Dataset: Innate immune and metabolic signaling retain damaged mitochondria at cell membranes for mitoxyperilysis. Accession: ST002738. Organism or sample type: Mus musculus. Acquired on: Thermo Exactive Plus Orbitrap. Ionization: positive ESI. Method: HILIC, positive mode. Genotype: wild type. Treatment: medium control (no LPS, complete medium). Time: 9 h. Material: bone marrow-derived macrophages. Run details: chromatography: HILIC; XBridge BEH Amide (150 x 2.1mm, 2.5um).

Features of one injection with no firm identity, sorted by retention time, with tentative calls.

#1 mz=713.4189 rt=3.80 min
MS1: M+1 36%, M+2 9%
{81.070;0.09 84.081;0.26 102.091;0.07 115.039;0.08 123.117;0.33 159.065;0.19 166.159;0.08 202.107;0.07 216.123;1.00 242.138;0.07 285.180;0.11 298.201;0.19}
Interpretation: Best ion formula, uncertain: C36H61N2O12+. Estimated probability 0.67.

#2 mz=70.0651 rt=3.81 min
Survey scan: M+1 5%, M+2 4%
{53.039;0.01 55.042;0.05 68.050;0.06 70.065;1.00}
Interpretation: Precursor loses NH3 to 53.039. The ion is C4H8N+. Estimated probability 1.00.

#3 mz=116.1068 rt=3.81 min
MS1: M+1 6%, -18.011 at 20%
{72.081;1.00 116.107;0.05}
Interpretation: The ion is C6H14NO+. Estimated probability 1.00.

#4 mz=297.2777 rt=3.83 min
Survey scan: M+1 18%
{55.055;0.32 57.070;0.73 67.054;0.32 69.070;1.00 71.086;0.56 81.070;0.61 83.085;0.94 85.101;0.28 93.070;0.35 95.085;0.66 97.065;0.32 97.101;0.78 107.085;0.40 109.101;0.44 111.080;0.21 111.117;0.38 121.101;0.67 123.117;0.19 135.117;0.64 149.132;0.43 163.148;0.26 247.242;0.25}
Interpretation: Tentatively the lipid FA 18:1 methyl ester (C19H36O2, [M+H]+). Estimated probability 0.65.

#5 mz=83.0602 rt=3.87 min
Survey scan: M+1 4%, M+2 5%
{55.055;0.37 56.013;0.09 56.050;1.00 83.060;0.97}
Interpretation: Precursor loses HCN to 56.050. C4H7N2+; most likely C4H6N2 as [M+H]+. No structure assigned. A better scan would help confirm this. Estimated probability 0.81.
Chance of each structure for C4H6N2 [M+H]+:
- Fomepizole, Cc1cn[nH]c1 (0.29)
- 2-Methylimidazole, Cc1ncc[nH]1 (0.05)
- 4-methylimidazole, Cc1cnc[nH]1 (0.04)
- other (0.62)

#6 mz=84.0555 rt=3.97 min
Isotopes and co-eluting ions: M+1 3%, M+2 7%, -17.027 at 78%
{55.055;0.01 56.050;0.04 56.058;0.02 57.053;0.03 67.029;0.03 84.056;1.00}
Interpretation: Precursor loses NH3 to 67.029. C3H6N3+; most likely C3H5N3 as [M+H]+. No structure assigned.

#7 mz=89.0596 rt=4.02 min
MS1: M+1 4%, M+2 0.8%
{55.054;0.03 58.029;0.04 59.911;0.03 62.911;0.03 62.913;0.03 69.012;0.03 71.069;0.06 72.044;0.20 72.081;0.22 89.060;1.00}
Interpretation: Best ion formula, uncertain: C4H9O2+. Possibly formed in the source.

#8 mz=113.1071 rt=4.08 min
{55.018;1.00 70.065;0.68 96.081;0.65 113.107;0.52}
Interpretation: Precursor loses NH3 to 96.081. The ion is C6H13N2+. Estimated probability 0.96. The spectrum may be mixed.

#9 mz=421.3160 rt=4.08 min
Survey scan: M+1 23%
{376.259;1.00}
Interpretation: Precursor loses C2H7N to 376.259. Formula candidates: C23H41N4O3+ 0.85. If right, neutral C23H40N4O3, [M+H]+. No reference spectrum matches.

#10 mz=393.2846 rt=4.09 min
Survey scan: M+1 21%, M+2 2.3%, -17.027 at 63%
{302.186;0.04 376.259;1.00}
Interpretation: Precursor loses NH3 to 376.259. [M+NH4]+ of C21H33N3O3; best candidate, uncertain: CC(C)(C)C(=O)Nc1cc(NC(=O)C(C)(C)C)cc(NC(=O)C(C)(C)C)c1. Estimated probability 0.65.
Chance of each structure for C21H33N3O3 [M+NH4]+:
- CC(C)(C)C(=O)Nc1cc(NC(=O)C(C)(C)C)cc(NC(=O)C(C)(C)C)c1 (0.65)
- N-[3,5-bis(2-methylbutanoylamino)phenyl]-2-methylbutanamide, CCC(C)C(=O)Nc1cc(NC(=O)C(C)CC)cc(NC(=O)C(C)CC)c1 (0.05)
- other (0.30)

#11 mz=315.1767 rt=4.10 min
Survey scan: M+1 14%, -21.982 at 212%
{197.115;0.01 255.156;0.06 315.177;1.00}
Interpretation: Precursor loses C2H4O2 to 255.156. C14H28NaO6+; most likely C14H28O6 as [M+Na]+. No structure assigned. Another ion of the same compound would help confirm this. Estimated probability 0.89.

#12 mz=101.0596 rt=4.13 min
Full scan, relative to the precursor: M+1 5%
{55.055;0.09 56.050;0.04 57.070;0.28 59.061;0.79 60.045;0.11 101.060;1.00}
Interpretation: Precursor loses CO2 to 57.070, CH2O2 to 55.055. C5H9O2+; most likely C5H8O2 as [M+H]+. No structure assigned.

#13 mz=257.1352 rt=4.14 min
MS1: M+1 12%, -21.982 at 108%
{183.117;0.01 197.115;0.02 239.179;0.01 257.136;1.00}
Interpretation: Precursor loses C2H4O2 to 197.115. Best ion formula, uncertain: C11H22NaO5+. Estimated probability 0.87.
Chance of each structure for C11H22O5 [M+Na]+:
- [(2R)-4,4-diethoxy-2-(hydroxymethyl)butyl] acetate, CCOC(CC(CO)COC(C)=O)OCC (0.12)
- other (0.88)

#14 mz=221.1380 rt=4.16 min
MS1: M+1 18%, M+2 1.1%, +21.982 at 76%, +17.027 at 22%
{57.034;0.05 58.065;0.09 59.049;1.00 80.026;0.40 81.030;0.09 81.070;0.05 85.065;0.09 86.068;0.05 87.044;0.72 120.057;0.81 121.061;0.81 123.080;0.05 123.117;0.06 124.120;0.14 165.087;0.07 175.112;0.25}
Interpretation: C10H21O5+; most likely C10H20O5 as [M+H]+. No structure assigned. A better scan would help confirm this. Estimated probability 0.70.
Chance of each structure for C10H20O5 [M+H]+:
- 15-Crown-5, C1COCCOCCOCCOCCO1 (0.12)
- other (0.88)

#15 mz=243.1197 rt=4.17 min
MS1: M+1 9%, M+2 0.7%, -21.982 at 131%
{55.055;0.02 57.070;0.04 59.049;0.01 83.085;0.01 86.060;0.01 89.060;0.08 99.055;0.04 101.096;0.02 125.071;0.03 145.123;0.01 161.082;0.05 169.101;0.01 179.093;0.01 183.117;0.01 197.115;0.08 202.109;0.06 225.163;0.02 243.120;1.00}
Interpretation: Precursor loses CH2O2 to 197.115. C10H20NaO5+; most likely C10H20O5 as [M+Na]+. No structure assigned. Another ion of the same compound would help confirm this. Estimated probability 0.70.

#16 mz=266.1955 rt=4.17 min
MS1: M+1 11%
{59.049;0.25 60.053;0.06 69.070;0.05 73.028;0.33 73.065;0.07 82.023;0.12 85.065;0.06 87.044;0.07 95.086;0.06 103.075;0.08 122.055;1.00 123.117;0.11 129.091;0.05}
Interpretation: The ion is C12H28NO5+. A better scan would help confirm this. Some main peaks are unassigned, so the spectrum may be mixed.

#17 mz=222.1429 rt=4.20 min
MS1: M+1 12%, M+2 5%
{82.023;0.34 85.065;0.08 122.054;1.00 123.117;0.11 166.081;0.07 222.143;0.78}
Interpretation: Best ion formula, uncertain: C11H23ClNO+. What was isolated is the M+2 isotope of that ion.

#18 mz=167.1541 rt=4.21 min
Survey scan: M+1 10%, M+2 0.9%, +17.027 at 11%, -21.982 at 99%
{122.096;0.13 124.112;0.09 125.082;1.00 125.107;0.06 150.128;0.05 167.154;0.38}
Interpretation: Precursor loses C2H7N to 122.096. Best ion formula, uncertain: C10H19N2+. Some main peaks are unassigned, so the spectrum may be mixed.

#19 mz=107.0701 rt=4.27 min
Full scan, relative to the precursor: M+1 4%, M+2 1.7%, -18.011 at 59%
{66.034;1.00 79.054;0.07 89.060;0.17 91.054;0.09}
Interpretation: Precursor loses H2O to 89.060. The ion is C4H11O3+. Some main peaks are unassigned, so the spectrum may be mixed.

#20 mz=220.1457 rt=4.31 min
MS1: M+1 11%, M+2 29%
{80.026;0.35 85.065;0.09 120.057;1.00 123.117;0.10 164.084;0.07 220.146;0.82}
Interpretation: C11H23ClNO+; most likely C11H22ClNO as [M+H]+. No structure assigned. Estimated probability 0.80.
Chance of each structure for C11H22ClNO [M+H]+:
- CC1(C)CC(O)CC(C)(C)N1CCCl (in silico) (0.18)
- other (0.82)

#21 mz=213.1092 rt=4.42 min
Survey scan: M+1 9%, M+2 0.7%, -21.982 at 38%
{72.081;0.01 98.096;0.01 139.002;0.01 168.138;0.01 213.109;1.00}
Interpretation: The ion is C9H18NaO4+. Another ion of the same compound would help confirm this.

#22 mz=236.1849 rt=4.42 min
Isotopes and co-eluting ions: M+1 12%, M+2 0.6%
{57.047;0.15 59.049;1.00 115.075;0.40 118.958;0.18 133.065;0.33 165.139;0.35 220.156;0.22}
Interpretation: Best ion formula, uncertain: C11H26NO4+. Estimated probability 0.84.
